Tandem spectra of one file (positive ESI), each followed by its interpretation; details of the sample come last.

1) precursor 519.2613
519.2608|100(precursor)  517.3754|1  517.3300|1  517.2689|1  462.2954|1  364.1783|1  363.1711|2  336.1267|1(C17H22NO4S+)  323.1591|1  309.9892|1  308.2450|1(C18H32N2O2+•)  308.1001|1  297.9510|1  276.0946|1(C11H15N3NaO4+)  261.1690|1  260.1673|2(C13H26NO2S+)  255.1210|1  253.0959|1  251.1435|1  239.0965|1(C10H15N4OS+)  237.0874|1  232.0603|1  223.9332|1  219.0222|1  211.0829|1  207.0882|1  159.0652|1(C7H11O4+)  153.0457|1(C5H10N2NaS+)
Annotation: Best ion formula, uncertain: C24H40N4NaO5S+. This ion alone may not settle the call. Confidence 0.62. RT 581 s.

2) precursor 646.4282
646.4276|100(precursor)  644.4081|12  587.4072|10  586.4080|33(C33H57NNaO6+)  584.4002|5  543.9064|7  533.2986|4  525.8947|19  503.1289|4  480.3264|4  475.2886|5(C25H42NNaO6+•)  474.2788|11  414.2654|6  285.1344|7(C14H21O6+)  280.1523|14(C13H23NNaO4+)  278.1395|5(C15H20NO4+)  262.1444|13(C15H20NO3+)  260.1629|13  235.1350|9(C17H17N+•)  232.0636|6  218.1524|7(C12H21NNaO+)  165.0938|5  151.0728|4(C7H12NaO2+)  146.9071|6  140.0712|6(C7H10NO2+)  125.0949|4  122.1072|4  107.0498|5(C7H7O+)
Annotation: C35H61NNaO8+; most likely C35H61NO8 as [M+Na]+. No structure assigned. This scan alone may not settle the call. Confidence 0.74. RT 587 s.

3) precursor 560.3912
560.3912|100(precursor)  558.4391|2  558.3766|6  520.2645|8  519.2603|18  501.3736|4  500.3689|17(C29H51NNaO4+)  498.3575|2  449.2717|2  448.2668|8(C23H39NNaO6+)  389.2438|2  388.2458|16(C21H35NNaO4+)  387.2360|2  336.1429|2(C15H23NNaO6+)  305.1741|3(C18H25O4+)  303.1578|3  276.1205|5(C13H19NNaO4+)  260.1647|2(C16H22NO2+)  254.1394|4(C13H20NO4+)  249.1824|1(C14H26NaO2+)  237.1320|5  236.1274|14(C13H18NO3+)  234.1131|6(C13H16NO3+)  208.1308|2(C10H19NNaO2+)  191.1295|2  190.1226|7(C12H16NO+)  181.1227|2(C11H17O2+)  163.1114|2(C11H15O+)
Annotation: C31H55NNaO6+; most likely C31H55NO6 as [M+Na]+. No structure assigned. Confidence 0.79. RT 588 s.

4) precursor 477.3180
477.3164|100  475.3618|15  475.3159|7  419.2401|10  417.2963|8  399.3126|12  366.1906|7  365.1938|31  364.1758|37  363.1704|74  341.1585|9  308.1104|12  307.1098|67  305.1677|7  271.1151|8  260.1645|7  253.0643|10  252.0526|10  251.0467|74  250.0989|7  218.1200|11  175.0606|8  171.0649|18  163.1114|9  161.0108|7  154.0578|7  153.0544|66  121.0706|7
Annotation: Best ion formula, uncertain: C26H46NaO6+. This scan alone may not settle the call. RT 588 s.

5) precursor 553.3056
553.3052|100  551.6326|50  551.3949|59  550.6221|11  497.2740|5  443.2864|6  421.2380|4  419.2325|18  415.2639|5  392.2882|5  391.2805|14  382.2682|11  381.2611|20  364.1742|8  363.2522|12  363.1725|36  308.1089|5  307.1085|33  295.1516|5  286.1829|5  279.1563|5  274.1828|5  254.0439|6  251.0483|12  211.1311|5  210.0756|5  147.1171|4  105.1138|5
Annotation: Small ions: 147.1171 C11H15+, 105.1138 C3H13N4+. RT 590 s.

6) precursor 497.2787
497.2782|100(precursor)  495.3451|3  495.3045|5  495.2762|4  443.2230|3  442.2228|10  441.2167|25(C20H33N4O5S+)  412.2921|3(C22H40N2O5+•)  380.2203|3(C16H34N3O5S+)  377.1977|5  359.1811|3  359.1484|3  310.0808|3  262.1676|3(C15H22N2O2+•)  260.1688|5(C13H26NO2S+)  233.2272|3(C17H29+)  232.0641|3(C9H14NO4S+)  230.1268|3  219.1133|3(C12H15N2O2+)  187.1095|3(C11H13N3+•)  185.1315|3(C14H17+)  185.0393|3  183.1404|3  171.0970|3  157.0467|3  146.9205|4  141.0531|3(C5H7N3O2+•)  109.1023|3
Annotation: [M+H]+ of C24H40N4O5S; best candidate, uncertain: Cc1c(C)c(S(=O)(=O)NC(N)=NCCCC(N)C(=O)OC(C)(C)C)c(C)c2c1OC(C)(C)CC2. This scan alone may not settle the call. Confidence 0.58. RT 593 s.
Candidates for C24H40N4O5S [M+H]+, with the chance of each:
- Cc1c(C)c(S(=O)(=O)NC(N)=NCCCC(N)C(=O)OC(C)(C)C)c(C)c2c1OC(C)(C)CC2: 58%
- other: 42%

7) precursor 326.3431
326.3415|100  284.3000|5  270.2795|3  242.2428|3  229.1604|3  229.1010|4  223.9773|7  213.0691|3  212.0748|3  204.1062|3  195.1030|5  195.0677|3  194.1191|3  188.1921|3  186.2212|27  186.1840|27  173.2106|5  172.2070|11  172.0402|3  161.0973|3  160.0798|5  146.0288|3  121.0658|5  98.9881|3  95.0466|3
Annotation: Best ion formula, uncertain: C21H44NO+. This scan alone may not settle the call. RT 603 s.

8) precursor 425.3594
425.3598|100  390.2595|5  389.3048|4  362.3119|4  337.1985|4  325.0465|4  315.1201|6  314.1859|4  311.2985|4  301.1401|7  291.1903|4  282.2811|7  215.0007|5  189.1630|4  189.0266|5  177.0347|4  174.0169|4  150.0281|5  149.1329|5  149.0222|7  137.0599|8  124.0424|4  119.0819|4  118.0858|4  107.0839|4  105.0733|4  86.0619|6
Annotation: Best ion formula, uncertain: C26H49O4+. This scan alone may not settle the call. RT 612 s.

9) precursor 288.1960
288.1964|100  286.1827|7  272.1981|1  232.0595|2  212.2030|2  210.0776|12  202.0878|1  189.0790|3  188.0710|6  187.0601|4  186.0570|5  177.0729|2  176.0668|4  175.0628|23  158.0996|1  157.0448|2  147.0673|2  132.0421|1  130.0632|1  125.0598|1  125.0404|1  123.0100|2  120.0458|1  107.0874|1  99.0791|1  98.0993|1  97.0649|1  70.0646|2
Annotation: Composition C18H26NO2+; not identified further. RT 613 s.

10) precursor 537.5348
537.5361|6(precursor)  497.2822|8  363.1714|3  310.3128|3  300.3103|8  299.3059|22(C18H39N2O+)  286.1796|3  283.2836|17  282.2796|100(C18H36NO+)  281.2947|20(C18H37N2+)
Annotation: [M+H]+ of C34H68N2O2; a weak lead is N-[2-(hexadecanoylamino)ethyl]hexadecanamide, CCCCCCCCCCCCCCCC(=O)NCCNC(=O)CCCCCCCCCCCCCCC or something close to it. Likely class: Fatty Acyls. This scan alone may not settle the call. Confidence 0.60. RT 642 s.
Candidates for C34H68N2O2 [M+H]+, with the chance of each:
- N-[2-(hexadecanoylamino)ethyl]hexadecanamide, CCCCCCCCCCCCCCCC(=O)NCCNC(=O)CCCCCCCCCCCCCCC: 60%
- other: 40%

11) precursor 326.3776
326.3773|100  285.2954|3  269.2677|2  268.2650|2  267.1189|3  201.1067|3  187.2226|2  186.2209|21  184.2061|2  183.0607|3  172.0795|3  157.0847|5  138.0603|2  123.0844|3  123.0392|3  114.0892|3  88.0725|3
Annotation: Likely Didecyl-dimethylammonium, CCCCCCCCCC[N+](C)(C)CCCCCCCCCC or a close isomer (C22H48N, [M]+). RT 648 s.

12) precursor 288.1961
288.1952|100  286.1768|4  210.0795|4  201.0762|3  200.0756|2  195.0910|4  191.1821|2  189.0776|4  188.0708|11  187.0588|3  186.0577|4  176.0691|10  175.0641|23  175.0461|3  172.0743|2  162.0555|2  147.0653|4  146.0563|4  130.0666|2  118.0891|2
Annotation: Composition C18H26NO2+; not identified further. This scan alone may not settle the call. RT 659 s.

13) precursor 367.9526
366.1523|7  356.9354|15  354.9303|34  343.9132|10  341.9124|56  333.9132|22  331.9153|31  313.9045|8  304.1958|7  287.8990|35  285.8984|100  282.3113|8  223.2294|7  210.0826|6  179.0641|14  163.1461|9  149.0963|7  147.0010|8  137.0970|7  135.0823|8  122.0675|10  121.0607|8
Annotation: Reads as inorganic or metal-containing ion. Confidence 0.80. RT 662 s.

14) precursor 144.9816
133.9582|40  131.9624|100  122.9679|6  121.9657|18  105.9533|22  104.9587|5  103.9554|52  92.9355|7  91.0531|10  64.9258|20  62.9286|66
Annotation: Reads as inorganic or metal-containing ion. Confidence 0.80. RT 676 s.

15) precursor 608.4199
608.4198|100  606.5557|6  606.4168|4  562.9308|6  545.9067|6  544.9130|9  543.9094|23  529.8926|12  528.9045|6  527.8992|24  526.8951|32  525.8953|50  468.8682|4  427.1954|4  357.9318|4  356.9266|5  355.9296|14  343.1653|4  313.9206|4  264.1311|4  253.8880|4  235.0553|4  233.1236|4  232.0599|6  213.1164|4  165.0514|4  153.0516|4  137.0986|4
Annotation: Best ion formula, uncertain: C36H60NNaO3P+. This ion alone may not settle the call. Much of the strong signal is not assigned to this ion. RT 680 s.

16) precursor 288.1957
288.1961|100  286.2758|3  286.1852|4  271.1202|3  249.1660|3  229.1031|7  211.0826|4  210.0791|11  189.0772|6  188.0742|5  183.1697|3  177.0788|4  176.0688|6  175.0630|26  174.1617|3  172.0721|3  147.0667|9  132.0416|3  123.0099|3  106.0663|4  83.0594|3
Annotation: Composition C18H26NO2+; not identified further. RT 687 s.

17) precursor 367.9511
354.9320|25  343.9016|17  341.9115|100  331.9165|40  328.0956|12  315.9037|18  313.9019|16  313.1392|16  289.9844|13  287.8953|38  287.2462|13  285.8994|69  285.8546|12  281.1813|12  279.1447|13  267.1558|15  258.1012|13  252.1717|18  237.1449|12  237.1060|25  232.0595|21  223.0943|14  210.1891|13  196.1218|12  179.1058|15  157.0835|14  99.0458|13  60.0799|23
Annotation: Reads as inorganic or metal-containing ion. This scan alone may not settle the call. Confidence 0.78. RT 703 s.

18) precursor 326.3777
326.3770|100(precursor)  268.1234|1  264.0912|1  239.0903|1  235.1342|1  223.0988|1  187.2244|4  186.2212|21(C12H28N+)  185.2103|1  184.2066|4(C12H26N+)  182.9776|1  143.1072|1  137.0539|1  120.0833|1
Annotation: Likely Didecyl-dimethylammonium, CCCCCCCCCC[N+](C)(C)CCCCCCCCCC or a close isomer (C22H48N, [M]+). Likely class: Organonitrogen compounds. Confidence 0.83. RT 704 s.
Candidates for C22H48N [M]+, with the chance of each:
- Didecyl-dimethylammonium, CCCCCCCCCC[N+](C)(C)CCCCCCCCCC: 40%
- decyl-dimethyl-(8-methylnonyl)azanium, CCCCCCCCCC[N+](C)(C)CCCCCCCC(C)C: 3%
- other: 57%

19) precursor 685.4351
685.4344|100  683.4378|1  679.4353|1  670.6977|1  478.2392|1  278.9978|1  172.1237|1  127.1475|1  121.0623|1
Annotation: Composition C42H63NaO4P+; not identified further. This ion alone may not settle the call. RT 724 s.

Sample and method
Sample origin: Pseudomonas aeruginosa
Instrument: impact
Preparation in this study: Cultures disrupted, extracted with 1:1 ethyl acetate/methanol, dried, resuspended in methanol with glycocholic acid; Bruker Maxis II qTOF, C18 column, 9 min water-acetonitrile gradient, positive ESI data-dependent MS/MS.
This injection: time: 72 h; setting: static 24-well plate, 37 C; strain: PAO1; medium: LB
Study: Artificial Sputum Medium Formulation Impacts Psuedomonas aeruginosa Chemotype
Tags: artificial sputum medium, ASM, Biofilm
